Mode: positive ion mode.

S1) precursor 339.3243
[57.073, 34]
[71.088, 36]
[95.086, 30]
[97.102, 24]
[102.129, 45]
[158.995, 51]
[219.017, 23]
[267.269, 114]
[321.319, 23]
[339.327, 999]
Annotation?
By mass alone: 95.086 C7H11+. No formula scored well. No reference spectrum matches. Observed at 4.8 min.

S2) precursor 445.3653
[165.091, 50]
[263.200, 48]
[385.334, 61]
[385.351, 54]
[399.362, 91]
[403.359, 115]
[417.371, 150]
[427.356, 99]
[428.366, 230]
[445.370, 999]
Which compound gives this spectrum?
Ion formula probably C29H49O3+. This scan alone may not settle the call. Observed at 4.9 min.
Peaks: 445.370 C29H49O3+ precursor; 428.366 C29H48O2+•; 427.356 C29H47O2+ (H2O lost); 417.371 C28H49O2+ (CO lost); 403.359 C27H47O2+ (C2H2O lost); 399.362 C28H47O+ (CH2O2 lost); 263.200 C17H27O2+ (C12H22O lost); 165.091 C10H13O2+

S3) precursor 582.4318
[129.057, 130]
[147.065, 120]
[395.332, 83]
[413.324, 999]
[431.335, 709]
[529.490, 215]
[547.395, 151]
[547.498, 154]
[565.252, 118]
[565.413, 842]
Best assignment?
Losses from the precursor: H2O + NH3 to 547.395. No formula scored well. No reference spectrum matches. Observed at 4.9 min.

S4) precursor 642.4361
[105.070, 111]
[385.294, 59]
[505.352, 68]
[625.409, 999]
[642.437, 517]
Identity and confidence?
Ion formula probably C38H60NO7+. Observed at 4.9 min.
Peaks: 642.437 C38H60NO7+ precursor; 625.409 C38H57O7+ (NH3 lost); 505.352 C30H49O6+ (C8H11NO lost); 385.294 C22H41O5+; 105.070 C8H9+
Candidates for C38H56O7 [M+NH4]+, with the chance of each: CCCCCCCCCCCCCCCC(=O)OCC(O)C1OC(c2ccc(C)cc2)OC2COC(c3ccc(C)cc3)OC21 (in silico): 0.10; other: 0.90

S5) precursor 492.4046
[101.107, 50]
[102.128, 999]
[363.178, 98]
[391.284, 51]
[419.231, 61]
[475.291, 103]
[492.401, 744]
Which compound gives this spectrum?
By mass alone: 102.128 C6H16N+. Candidate ion formulas, none certain: C30H54NO4+ 0.22. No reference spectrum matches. Observed at 5.0 min.

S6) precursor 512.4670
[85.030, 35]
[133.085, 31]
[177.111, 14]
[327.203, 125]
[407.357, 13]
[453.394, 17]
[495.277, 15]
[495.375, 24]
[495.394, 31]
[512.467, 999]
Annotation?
Ion formula probably C31H62NO4+. Observed at 5.0 min.

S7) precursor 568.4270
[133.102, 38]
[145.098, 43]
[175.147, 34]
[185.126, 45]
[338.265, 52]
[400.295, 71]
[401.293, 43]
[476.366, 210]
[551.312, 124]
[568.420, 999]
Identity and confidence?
By mass alone: 133.102 C10H13+. No formula scored well. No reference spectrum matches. Observed at 5.0 min.

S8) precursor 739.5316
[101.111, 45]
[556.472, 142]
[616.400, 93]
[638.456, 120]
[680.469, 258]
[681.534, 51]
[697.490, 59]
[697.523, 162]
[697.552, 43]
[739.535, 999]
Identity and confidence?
Ion formula probably C39H77N2NaO7P+. This scan alone may not settle the call. Observed at 5.0 min.

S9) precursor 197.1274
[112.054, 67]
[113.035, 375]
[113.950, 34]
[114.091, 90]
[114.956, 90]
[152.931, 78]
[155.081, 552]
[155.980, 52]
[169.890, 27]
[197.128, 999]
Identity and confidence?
Ion formula probably C10H17N2O2+. Observed at 5.0 min.
Peaks: 197.128 C10H17N2O2+ precursor; 155.081 C7H11N2O2+ (C3H6 lost); 114.091 C6H12NO+ (C4H5NO lost); 113.035 C4H5N2O2+ (C6H12 lost)

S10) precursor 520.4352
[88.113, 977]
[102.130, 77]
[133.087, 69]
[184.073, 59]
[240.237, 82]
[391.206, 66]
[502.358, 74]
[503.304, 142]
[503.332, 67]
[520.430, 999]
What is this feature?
By mass alone: 133.087 C6H13O3+, 88.113 C5H14N+. Candidate ion formulas, none certain: C32H58NO4+ 0.17. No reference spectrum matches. Observed at 5.0 min.

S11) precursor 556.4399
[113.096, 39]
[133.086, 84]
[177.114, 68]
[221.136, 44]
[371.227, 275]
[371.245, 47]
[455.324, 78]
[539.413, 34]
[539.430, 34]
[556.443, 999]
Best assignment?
Tentatively Octaethylene glycol monododecyl ether, CCCCCCCCCCCCOCCOCCOCCOCCOCCOCCOCCOCCO or a related isomer (C28H58O9, [M+NH4]+). Class: Organooxygen compounds. Observed at 5.1 min.
Peaks: 556.443 C28H62NO9+ precursor; 539.413 C28H59O9+ (NH3 lost); 455.324 C22H47O9+ (C6H15N lost); 371.227 C16H35O9+ (C12H27N lost); 133.086 C6H13O3+; 113.096 C7H13O+
Candidates for C28H58O9 [M+NH4]+, with the chance of each: Octaethylene glycol monododecyl ether, CCCCCCCCCCCCOCCOCCOCCOCCOCCOCCOCCOCCO: 0.40; other: 0.60

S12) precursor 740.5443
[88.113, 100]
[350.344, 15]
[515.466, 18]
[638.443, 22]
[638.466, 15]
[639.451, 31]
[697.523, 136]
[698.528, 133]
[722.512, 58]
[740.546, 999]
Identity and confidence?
Ion formula probably C38H79NO10P+. Another ion of the same compound would help confirm this. Observed at 5.1 min.
Peaks: 740.546 C38H79NO10P+ precursor; 638.466 C37H67O6P+•; 638.443 C32H65NO9P+ (C6H14O lost); 515.466 C31H63O5+; 88.113 C5H14N+

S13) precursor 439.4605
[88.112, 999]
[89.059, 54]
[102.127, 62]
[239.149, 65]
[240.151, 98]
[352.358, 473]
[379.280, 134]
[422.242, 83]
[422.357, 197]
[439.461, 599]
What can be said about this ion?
Ion C28H59N2O+, likely [M]+ of C28H59N2O; structure open. Observed at 5.1 min.
Peaks: 439.461 C28H59N2O+ precursor; 352.358 C23H46NO+ (C5H13N lost); 102.127 C6H16N+; 88.112 C5H14N+
Candidates for C28H59N2O [M]+, with the chance of each: CCCCCCCCCCCCCCCCCCCCCC(=O)NC[N+](C)(C)CCC (in silico): 0.14; other: 0.86

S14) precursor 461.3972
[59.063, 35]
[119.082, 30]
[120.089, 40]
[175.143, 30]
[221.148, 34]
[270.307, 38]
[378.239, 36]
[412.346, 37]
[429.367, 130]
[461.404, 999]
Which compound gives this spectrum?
Candidate ion formulas, none certain: C25H53N2O5+ 0.09. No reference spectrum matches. Observed at 5.1 min.

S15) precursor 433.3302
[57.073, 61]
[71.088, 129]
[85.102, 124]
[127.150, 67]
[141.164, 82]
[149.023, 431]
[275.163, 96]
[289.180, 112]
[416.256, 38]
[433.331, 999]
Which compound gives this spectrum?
Ion C27H45O4+, likely [M+H]+ of C27H44O4; structure open. Class: Benzene and substituted derivatives. This scan alone may not settle the call. Observed at 5.1 min.
Peaks: 433.331 C27H45O4+ precursor; 289.180 C18H25O3+ (C9H20O lost); 275.163 C17H23O3+ (C10H22O lost); 149.023 C8H5O3+; 141.164 C10H21+
Candidates for C27H44O4 [M+H]+, with the chance of each: 2-O-decyl 1-O-nonyl benzene-1,2-dicarboxylate, CCCCCCCCCCOC(=O)c1ccccc1C(=O)OCCCCCCCCC: 0.13; other: 0.87

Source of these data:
Organism: Homo sapiens
Clinical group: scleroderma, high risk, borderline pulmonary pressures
Material: plasma
Method: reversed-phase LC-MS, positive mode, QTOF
Treatment: rest
Project: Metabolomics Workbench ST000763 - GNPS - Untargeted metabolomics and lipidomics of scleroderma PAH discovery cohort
